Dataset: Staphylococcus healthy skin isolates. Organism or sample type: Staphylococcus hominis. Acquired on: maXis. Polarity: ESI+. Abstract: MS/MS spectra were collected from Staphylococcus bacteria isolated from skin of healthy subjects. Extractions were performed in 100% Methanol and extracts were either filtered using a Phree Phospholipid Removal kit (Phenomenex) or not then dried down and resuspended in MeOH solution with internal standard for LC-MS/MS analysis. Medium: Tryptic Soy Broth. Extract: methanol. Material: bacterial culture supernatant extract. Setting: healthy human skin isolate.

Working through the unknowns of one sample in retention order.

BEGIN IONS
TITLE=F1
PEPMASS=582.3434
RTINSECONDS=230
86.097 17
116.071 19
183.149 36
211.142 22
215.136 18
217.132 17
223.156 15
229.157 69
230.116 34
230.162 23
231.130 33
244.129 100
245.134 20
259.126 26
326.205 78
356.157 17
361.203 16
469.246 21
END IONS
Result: By mass alone: 116.071 C5H10NO2+, 86.097 C5H12N+. Often a marker: 86.097 (leucine or isoleucine immonium); isomers are possible. Formula: undetermined. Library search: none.

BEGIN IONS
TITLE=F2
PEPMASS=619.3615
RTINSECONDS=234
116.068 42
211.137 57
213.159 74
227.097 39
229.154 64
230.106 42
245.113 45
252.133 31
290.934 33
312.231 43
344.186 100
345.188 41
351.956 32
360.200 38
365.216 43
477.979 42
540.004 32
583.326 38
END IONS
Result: Formula: undetermined. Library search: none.

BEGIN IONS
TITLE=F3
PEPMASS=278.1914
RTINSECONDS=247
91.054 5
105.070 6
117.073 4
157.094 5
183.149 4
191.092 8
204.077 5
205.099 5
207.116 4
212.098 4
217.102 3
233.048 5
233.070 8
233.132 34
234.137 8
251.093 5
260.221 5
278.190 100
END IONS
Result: Tentative composition C20H24N+.
